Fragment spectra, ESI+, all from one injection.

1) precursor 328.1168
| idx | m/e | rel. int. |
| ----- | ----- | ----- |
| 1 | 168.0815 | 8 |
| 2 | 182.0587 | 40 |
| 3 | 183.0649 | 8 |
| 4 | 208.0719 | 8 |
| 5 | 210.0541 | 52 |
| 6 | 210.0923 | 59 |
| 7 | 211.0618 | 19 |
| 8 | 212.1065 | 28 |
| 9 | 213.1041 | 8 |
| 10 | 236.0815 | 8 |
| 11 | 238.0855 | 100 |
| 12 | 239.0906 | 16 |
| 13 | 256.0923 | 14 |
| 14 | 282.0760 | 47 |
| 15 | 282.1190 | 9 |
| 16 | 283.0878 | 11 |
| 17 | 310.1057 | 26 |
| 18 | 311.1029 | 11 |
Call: C18H18NO5+; most likely C18H17NO5 as [M+H]+. No structure assigned. Confidence 0.89. Retention 3.1 min.
Assigned peaks: 168.0815 = C12H10N+ | 182.0587 = C12H8NO+ | 210.0541 = C13H8NO2+ | 210.0923 = C14H12NO+ | 211.0618 = C10H11O5+ | 212.1065 = C14H14NO+ | 238.0855 = C15H12NO2+ | 282.0760 = C16H12NO4+ | 310.1057 = C18H16NO4+

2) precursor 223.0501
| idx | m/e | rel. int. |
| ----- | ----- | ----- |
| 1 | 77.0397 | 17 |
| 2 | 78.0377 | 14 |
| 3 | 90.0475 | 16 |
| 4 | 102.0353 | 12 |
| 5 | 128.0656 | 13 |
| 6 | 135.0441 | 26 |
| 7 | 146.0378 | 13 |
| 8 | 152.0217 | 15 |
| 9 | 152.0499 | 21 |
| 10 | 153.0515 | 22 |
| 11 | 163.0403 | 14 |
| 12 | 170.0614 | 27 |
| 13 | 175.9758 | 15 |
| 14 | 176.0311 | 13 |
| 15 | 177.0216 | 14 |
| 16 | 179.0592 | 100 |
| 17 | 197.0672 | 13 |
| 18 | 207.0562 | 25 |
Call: Mass differences fit CO2 to 179.0592. Small ions: 77.0397 C6H5+. Retention 4.7 min.

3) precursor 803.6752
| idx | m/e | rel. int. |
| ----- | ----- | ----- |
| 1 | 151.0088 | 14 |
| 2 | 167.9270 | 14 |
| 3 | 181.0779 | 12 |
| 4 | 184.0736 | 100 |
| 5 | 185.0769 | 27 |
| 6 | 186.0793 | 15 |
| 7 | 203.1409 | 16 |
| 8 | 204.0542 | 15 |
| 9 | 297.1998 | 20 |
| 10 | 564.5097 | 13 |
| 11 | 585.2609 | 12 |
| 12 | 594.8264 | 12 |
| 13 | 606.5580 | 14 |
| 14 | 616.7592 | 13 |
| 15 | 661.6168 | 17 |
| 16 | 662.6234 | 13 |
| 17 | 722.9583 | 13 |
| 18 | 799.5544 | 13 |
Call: No annotation. Retention 6.8 min.

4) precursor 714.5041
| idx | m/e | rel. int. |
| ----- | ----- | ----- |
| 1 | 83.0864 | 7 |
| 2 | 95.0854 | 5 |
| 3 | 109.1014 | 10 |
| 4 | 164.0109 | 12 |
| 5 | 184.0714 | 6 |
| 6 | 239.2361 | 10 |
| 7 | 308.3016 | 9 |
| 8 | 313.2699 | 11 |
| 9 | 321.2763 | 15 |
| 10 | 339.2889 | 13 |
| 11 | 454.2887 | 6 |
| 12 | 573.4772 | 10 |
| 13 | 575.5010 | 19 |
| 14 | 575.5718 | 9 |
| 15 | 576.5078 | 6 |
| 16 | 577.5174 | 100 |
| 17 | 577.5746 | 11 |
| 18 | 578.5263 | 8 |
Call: Ion formula probably C37H74NNaO8P+. This ion alone may not settle the call. Confidence 0.73. Retention 7.5 min.
Assigned peaks: 83.0864 = C6H11+ | 95.0854 = C7H11+ | 109.1014 = C8H13+ | 239.2361 = C16H31O+ | 575.5010 = C35H68NaO4+ | 577.5174 = C35H70NaO4+ | 578.5263 = C33H73NO4P+

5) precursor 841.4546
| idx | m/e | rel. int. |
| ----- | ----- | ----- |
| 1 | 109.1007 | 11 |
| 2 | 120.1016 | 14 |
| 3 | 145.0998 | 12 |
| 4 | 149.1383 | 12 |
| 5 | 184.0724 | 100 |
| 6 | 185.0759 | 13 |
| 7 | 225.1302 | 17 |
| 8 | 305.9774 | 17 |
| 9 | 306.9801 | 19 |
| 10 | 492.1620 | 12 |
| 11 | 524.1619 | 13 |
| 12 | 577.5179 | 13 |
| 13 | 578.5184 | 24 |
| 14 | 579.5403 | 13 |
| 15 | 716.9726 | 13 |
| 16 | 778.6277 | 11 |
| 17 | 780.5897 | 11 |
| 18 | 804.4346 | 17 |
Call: Small ions: 120.1016 C5H14NO2+. Retention 9.2 min.

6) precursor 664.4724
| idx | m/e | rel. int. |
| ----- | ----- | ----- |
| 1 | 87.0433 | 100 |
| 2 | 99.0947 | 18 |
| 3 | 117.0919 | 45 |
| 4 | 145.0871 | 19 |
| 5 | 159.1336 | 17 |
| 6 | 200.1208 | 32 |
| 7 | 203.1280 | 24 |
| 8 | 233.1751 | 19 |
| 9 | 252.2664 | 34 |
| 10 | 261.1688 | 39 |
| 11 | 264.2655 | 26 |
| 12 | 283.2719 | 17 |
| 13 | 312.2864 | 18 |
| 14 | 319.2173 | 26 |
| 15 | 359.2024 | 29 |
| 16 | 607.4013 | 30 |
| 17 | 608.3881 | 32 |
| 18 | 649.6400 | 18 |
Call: Small ions: 117.0919 C6H13O2+, 87.0433 C4H7O2+. Retention 9.6 min.

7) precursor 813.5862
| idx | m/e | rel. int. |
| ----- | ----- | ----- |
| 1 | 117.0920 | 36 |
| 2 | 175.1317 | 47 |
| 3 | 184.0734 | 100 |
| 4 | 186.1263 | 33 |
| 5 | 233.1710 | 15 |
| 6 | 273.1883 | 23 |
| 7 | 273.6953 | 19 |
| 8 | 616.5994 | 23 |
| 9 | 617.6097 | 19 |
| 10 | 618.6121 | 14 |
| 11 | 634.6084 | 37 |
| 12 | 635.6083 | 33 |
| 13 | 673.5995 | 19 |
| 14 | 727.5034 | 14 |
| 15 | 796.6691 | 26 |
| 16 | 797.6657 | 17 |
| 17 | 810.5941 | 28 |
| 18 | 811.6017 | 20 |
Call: Small ions: 117.0920 C6H13O2+. Retention 10.2 min.

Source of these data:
Instrument: maXis
Preparation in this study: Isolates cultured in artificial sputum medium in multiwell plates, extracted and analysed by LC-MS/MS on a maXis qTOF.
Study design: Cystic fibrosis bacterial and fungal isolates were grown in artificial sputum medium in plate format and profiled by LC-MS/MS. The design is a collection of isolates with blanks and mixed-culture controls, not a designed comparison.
Run type: pooled QC
Dataset: CF Strains ASM Media
Repository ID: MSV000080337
